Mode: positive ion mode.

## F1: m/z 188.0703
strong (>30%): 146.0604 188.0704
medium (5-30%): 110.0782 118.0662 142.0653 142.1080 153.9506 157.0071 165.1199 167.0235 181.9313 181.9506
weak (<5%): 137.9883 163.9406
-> Composition C11H10NO2+; not identified further. RT 0.7 min.

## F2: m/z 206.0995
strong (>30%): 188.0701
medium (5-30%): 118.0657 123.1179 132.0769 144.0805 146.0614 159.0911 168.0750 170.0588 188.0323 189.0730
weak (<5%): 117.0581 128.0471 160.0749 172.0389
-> Low-mass fragments fit 144.0805 C10H10N+, 118.0657 C8H8N+. RT 0.7 min.

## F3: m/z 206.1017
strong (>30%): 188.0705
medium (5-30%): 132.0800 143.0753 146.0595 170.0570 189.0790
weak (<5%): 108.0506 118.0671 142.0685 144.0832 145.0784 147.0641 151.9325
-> Best ion formula, uncertain: C8H16NO5+. This scan alone may not settle the call. Much of the strong signal is not assigned to this ion. RT 0.7 min.

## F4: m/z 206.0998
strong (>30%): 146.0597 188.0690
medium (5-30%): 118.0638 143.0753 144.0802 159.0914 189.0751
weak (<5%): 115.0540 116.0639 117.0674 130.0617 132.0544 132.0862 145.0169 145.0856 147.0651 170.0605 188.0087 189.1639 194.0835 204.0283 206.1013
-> Low-mass fragments fit 144.0802 C10H10N+. RT 0.7 min.

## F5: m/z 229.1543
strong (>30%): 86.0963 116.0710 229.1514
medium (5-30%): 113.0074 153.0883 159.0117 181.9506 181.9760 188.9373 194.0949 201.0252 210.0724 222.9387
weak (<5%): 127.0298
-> Low-mass fragments fit 116.0710 C5H10NO2+, 86.0963 C5H12N+. Ranked ion formulas (unconfirmed): C11H21N2O3+ 0.21. RT 0.8 min.

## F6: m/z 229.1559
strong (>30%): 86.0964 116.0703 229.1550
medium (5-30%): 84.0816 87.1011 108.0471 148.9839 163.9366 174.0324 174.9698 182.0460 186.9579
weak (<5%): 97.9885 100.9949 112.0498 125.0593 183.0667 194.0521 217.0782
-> Ion C11H21N2O3+, likely [M+H]+ of C11H20N2O3; structure open. This scan alone may not settle the call. RT 0.9 min.
Fragment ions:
  m/z 229.1550 precursor
  m/z 125.0593 C7H9O2+ loss of C4H12N2O
  m/z 116.0703 C5H10NO2+ loss of C6H11NO
  m/z 86.0964 C5H12N+ loss of C6H9NO3
  m/z 84.0816 C5H10N+ loss of C6H11NO3
Structure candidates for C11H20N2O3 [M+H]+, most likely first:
  Leucylproline, CC(C)CC(N)C(=O)N1CCCC1C(=O)O, p=26%
  H-Ile-Pro-OH, CCC(C)C(N)C(=O)N1CCCC1C(=O)O, p=11%
  something else, p=63%

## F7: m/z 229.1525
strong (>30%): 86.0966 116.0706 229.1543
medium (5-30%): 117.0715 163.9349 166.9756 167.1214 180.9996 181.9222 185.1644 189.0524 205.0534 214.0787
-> Low-mass fragments fit 86.0966 C5H12N+. RT 1.0 min.

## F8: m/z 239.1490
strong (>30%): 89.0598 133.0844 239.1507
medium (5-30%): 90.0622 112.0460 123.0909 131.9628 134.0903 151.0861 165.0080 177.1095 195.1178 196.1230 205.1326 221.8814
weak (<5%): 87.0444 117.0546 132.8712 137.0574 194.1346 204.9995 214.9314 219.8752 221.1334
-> Low-mass fragments fit 123.0909 C7H11N2+, 89.0598 C4H9O2+. RT 1.0 min.

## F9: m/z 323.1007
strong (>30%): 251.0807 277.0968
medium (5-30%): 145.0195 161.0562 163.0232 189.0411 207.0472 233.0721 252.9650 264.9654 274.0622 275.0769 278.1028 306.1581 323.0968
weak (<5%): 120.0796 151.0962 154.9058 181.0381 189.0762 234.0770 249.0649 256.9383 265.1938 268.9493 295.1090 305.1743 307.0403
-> Reads as metal adduct ion. RT 1.1 min.

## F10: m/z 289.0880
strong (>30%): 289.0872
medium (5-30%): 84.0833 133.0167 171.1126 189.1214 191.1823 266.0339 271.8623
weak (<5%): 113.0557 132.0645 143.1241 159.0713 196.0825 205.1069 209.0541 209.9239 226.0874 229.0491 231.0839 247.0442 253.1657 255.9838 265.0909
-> Losses from the precursor: C6H8O6 to 113.0557. Low-mass fragments fit 132.0645 C5H10NO3+. RT 1.1 min.

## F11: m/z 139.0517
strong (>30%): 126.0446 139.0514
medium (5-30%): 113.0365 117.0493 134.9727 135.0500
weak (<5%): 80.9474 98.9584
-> Ranked ion formulas (unconfirmed): C4H12O3P+ 0.38. RT 1.1 min.

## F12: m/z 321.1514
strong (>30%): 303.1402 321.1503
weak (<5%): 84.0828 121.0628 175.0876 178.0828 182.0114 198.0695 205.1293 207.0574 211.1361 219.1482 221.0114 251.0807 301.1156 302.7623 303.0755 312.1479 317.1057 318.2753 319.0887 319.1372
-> Losses from the precursor: H2O to 303.1402. RT 1.2 min.

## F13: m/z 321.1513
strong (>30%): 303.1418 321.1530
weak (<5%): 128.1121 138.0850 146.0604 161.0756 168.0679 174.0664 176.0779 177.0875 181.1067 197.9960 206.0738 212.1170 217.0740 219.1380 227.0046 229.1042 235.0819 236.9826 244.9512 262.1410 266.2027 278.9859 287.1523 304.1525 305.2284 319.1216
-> No confident match or formula. RT 1.3 min.

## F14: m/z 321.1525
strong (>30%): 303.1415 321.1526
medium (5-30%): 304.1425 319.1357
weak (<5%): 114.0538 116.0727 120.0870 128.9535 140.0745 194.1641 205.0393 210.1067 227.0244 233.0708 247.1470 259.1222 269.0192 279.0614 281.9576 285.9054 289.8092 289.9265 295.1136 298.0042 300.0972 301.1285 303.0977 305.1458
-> Losses from the precursor: H2O to 303.1415. RT 1.3 min.

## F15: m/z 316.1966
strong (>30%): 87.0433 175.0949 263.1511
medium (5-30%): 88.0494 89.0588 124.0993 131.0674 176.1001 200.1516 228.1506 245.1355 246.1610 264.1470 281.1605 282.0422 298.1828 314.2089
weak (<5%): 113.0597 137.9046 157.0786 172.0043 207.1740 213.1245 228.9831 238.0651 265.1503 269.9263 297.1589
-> Low-mass fragments fit 89.0588 C4H9O2+, 87.0433 C4H7O2+. RT 1.3 min.

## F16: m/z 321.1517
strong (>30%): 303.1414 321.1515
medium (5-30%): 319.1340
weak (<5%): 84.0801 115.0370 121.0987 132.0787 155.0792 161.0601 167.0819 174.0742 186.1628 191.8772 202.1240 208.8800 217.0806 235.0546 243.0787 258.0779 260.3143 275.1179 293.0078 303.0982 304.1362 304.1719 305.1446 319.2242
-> Losses from the precursor: H2O to 303.1414. RT 1.3 min.

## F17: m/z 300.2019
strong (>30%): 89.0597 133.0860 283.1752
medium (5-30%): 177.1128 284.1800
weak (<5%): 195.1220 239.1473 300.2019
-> Likely Hexaethylene glycol, OCCOCCOCCOCCOCCOCCO (C12H26O7, [M+NH4]+). RT 1.4 min.
Fragment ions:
  m/z 300.2019 precursor
  m/z 283.1752 C12H27O7+ loss of NH3
  m/z 89.0597 C4H9O2+ (piece *CCOCCO)
Structure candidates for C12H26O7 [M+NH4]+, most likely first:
  Hexaethylene glycol, OCCOCCOCCOCCOCCOCCO, p=77%
  something else, p=23%

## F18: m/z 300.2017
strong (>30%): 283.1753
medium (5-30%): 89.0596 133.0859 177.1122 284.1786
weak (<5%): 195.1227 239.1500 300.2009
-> Likely Hexaethylene glycol, OCCOCCOCCOCCOCCOCCO (C12H26O7, [M+NH4]+). Class: Organooxygen compounds. RT 1.4 min.
Fragment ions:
  m/z 300.2009 precursor
  m/z 283.1753 C12H27O7+ loss of NH3
  m/z 89.0596 C4H9O2+ (piece *CCOCCO)
Structure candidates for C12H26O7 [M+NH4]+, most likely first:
  Hexaethylene glycol, OCCOCCOCCOCCOCCOCCO, p=77%
  something else, p=23%

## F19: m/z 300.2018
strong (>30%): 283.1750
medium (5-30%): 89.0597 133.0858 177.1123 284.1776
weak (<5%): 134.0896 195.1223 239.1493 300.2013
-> Likely Hexaethylene glycol, OCCOCCOCCOCCOCCOCCO (C12H26O7, [M+NH4]+). Class: Organooxygen compounds. RT 1.5 min.
Fragment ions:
  m/z 300.2013 precursor
  m/z 283.1750 C12H27O7+ loss of NH3
  m/z 89.0597 C4H9O2+ (piece *CCOCCO)
Structure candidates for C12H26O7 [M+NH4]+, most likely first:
  Hexaethylene glycol, OCCOCCOCCOCCOCCOCCO, p=77%
  something else, p=23%

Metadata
Organism or sample type: Homo sapiens
Instrument: maXis
Study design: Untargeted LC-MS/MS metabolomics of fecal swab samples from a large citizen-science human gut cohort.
Material: feces
Extract: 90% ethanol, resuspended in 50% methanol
Clinical group: unhealthy (not otherwise specified)
Project: AmericanGut3K dataset
